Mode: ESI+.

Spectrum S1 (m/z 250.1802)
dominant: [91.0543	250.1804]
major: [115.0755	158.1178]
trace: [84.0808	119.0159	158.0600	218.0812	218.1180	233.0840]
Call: Ion C15H24NO2+, likely [M]+ of C15H24NO2; structure open. Retention time: 241 s.
Possible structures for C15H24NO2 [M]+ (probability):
COC(=O)CCCC[N+](C)(C)Cc1ccccc1 (in silico) (0.08)
C[N+](C)(CCCCCC(=O)O)Cc1ccccc1 (in silico) (0.03)
benzyl-dimethyl-(3-propanoyloxypropyl)azanium, CCC(=O)OCCC[N+](C)(C)Cc1ccccc1 (0.03)
not listed (0.86)
Annotated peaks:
91.0543 C7H7+
115.0755 C6H11O2+
158.1178 C8H16NO2+
250.1804 C15H24NO2+ precursor

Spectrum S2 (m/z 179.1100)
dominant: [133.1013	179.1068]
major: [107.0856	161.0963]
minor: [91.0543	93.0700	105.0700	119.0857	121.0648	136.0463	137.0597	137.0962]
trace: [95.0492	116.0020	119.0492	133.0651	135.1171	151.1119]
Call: Unknown. Retention time: 275 s.

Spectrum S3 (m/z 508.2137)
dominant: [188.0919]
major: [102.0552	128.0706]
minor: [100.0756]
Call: Low-mass fragments fit 128.0706 C6H10NO2+, 102.0552 C4H8NO2+, 100.0756 C5H10NO+. Candidate ion formulas, none certain: C20H34N3O12+ (91% of fragment height). Retention time: 253 s.

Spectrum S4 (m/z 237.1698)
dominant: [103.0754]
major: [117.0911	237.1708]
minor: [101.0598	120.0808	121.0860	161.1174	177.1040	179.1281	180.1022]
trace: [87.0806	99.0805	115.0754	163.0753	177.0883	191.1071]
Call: Low-mass fragments fit 161.1174 C8H17O3+, 121.0860 C5H13O3+, 120.0808 C8H10N+, 117.0911 C6H13O2+, 103.0754 C5H11O2+. Candidate ion formulas, none certain: C11H25O5+ (71% of fragment height). Retention time: 227 s.

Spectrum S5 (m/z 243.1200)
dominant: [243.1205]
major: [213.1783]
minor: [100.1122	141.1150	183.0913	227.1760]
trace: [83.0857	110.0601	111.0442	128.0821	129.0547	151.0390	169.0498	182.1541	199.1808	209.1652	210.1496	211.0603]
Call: Tentative composition C10H20NaO5+. This ion alone may not settle the call. Retention time: 275 s.

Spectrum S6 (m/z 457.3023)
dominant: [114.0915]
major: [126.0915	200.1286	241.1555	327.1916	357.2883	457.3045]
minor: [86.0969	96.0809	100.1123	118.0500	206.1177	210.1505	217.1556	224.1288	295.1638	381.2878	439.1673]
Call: Ion C22H41N4O6+, likely [M+H]+ of C22H40N4O6; structure open. Likely class: Carboxylic acids and derivatives. This scan alone may not settle the call. Retention time: 258 s.
Annotated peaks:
86.0969 C5H12N+
96.0809 C6H10N+
100.1123 C6H14N+
114.0915 C6H12NO+
118.0500 C4H8NO3+
126.0915 C7H12NO+
200.1286 C10H18NO3+
206.1177 C12H16NO2+
217.1556 C10H21N2O3+
224.1288 C12H18NO3+
241.1555 C12H21N2O3+
327.1916 C16H27N2O5+
457.3045 C22H41N4O6+ precursor

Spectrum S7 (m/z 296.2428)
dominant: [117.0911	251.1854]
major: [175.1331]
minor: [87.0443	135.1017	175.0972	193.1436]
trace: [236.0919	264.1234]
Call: Tentatively CCOCC(C)OCC(C)OCC(C)OCC(C)O (C14H30O5, [M+NH4]+). Retention time: 271 s.
Possible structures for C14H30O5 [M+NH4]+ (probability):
CCOCC(C)OCC(C)OCC(C)OCC(C)O (0.61)
2-[2-[2-(2-ethoxypropoxy)propoxy]propoxy]propan-1-ol, CCOC(C)COC(C)COC(C)COC(C)CO (0.06)
not listed (0.33)
Annotated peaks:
87.0443 C4H7O2+
117.0911 C6H13O2+
135.1017 C6H15O3+
193.1436 C9H21O4+
251.1854 C12H27O5+

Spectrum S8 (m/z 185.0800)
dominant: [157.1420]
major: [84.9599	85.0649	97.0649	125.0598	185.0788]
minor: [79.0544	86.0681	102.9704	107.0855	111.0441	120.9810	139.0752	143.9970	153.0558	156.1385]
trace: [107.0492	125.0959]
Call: Tentative composition C9H13O4+. This scan alone may not settle the call. Some main peaks are unassigned, so the spectrum may be mixed. Retention time: 227 s.

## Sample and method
Source: Pseudo-nitzschia delicatissima
Instrument: Q-Exactive
Sample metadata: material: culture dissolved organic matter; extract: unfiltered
Dataset: Pseudonitzschia Metabolomes
